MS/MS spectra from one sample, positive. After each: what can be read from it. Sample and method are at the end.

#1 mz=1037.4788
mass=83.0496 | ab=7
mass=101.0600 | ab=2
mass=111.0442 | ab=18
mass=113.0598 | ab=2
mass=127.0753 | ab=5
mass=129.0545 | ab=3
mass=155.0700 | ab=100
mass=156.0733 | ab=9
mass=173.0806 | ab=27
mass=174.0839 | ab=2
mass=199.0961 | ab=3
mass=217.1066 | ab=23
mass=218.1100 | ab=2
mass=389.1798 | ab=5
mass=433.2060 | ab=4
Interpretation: Assigned ions: 217.1066 C10H17O5+, 173.0806 C8H13O4+, 111.0442 C6H7O2+. Best ion formula, uncertain: C48H77O24+. Confidence 0.85. RT = 5.9 min

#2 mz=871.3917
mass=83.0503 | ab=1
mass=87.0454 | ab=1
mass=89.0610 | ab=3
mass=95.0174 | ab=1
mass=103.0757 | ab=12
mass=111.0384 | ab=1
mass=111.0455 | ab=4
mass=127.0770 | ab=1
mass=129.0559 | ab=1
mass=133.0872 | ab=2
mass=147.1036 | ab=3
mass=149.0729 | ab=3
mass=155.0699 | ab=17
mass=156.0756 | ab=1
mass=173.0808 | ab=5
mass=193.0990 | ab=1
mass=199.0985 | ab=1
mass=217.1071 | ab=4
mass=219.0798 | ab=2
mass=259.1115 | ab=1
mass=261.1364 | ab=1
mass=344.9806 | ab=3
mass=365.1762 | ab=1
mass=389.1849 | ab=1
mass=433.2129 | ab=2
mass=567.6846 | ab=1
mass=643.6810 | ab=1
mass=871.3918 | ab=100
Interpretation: Small ions: 111.0455 C6H7O2+, 89.0610 C4H9O2+, 83.0503 C5H7O+. RT = 5.9 min

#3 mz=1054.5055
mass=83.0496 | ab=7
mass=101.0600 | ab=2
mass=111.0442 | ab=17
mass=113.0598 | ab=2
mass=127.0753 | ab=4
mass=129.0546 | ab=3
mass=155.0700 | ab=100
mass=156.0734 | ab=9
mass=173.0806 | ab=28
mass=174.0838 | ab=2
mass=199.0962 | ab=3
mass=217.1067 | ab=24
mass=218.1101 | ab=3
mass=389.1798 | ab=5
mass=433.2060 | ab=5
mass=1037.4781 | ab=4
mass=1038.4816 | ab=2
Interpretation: Peaks explained: 217.1067 C10H17O5+, 173.0806 C8H13O4+, 111.0442 C6H7O2+. Best ion formula, uncertain: C48H80NO24+. Confidence 0.69. RT = 5.9 min

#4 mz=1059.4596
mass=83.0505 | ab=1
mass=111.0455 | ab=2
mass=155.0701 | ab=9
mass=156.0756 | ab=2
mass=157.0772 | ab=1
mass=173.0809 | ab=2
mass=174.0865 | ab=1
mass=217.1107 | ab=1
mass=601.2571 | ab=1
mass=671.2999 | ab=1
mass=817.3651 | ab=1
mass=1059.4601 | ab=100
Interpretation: Likely formula C48H76O24 ([M+Na]+, ion C48H76NaO24+). This ion alone may not settle the call. Confidence 0.72. RT = 5.9 min

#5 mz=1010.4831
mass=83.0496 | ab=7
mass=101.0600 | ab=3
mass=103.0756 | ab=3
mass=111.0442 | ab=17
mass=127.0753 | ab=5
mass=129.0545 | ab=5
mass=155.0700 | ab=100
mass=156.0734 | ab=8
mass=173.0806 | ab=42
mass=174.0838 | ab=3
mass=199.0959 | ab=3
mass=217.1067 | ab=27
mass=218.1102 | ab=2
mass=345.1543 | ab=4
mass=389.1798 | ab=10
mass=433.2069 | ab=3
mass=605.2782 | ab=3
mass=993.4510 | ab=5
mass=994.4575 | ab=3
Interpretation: Fragments: 993.4510 C46H73O23+, 389.1798 C18H29O9+, 217.1067 C10H17O5+, 173.0806 C8H13O4+, 111.0442 C6H7O2+, 83.0496 C5H7O+. Best ion formula, uncertain: C46H76NO23+. Confidence 0.58. RT = 5.9 min

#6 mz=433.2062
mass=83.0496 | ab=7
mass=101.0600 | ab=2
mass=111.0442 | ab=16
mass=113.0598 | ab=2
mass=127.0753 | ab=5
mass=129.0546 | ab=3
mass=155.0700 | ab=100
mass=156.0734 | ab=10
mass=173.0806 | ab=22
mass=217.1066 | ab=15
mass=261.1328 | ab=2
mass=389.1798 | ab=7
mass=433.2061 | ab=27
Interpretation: Peaks explained: 389.1798 C18H29O9+, 217.1066 C10H17O5+, 173.0806 C8H13O4+, 127.0753 C7H11O2+, 111.0442 C6H7O2+, 83.0496 C5H7O+. [M+H]+ of C20H32O10; best candidate, uncertain: 1,4,7,14,17,20-hexaoxacyclohexacosane-8,13,21,26-tetrone, O=C1CCCCC(=O)OCCOCCOC(=O)CCCCC(=O)OCCOCCO1. Likely class: Carboxylic acids and derivatives. Confidence 0.67. RT = 5.9 min.
Structure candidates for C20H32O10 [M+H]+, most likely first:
  67% 1,4,7,14,17,20-hexaoxacyclohexacosane-8,13,21,26-tetrone, O=C1CCCCC(=O)OCCOCCOC(=O)CCCCC(=O)OCCOCCO1
  33% other

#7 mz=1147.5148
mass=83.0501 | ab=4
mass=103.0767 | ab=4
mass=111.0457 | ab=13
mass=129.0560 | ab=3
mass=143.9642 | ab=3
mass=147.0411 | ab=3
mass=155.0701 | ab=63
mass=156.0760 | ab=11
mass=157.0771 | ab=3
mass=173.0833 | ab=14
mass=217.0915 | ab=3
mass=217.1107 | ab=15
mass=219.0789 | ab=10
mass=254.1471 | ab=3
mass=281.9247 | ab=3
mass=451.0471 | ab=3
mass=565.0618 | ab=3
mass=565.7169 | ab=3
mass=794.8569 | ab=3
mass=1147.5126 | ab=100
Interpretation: Small ions: 103.0767 C5H11O2+, 83.0501 C5H7O+. RT = 6.0 min

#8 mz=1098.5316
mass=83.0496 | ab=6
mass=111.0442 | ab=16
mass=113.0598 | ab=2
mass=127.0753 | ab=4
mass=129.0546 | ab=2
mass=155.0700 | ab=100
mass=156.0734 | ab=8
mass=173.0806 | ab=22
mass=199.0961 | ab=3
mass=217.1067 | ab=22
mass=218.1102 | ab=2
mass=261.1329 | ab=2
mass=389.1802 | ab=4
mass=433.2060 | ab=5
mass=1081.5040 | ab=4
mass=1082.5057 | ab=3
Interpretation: Main product ions: 217.1067 C10H17O5+, 173.0806 C8H13O4+, 111.0442 C6H7O2+. Likely formula C50H80O25 ([M+NH4]+, ion C50H84NO25+). Confidence 0.75. RT = 6.0 min

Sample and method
Sample origin: Homo sapiens
Instrument: Q Exactive
Study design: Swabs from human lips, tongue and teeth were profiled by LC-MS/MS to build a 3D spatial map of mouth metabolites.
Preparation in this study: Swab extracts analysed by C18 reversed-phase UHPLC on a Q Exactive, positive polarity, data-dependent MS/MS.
Method: C18 RP-UHPLC, Q Exactive, positive mode
Material: mouth swab
Study: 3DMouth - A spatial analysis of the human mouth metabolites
Tags: Human, Swab, Mouth, Teeth
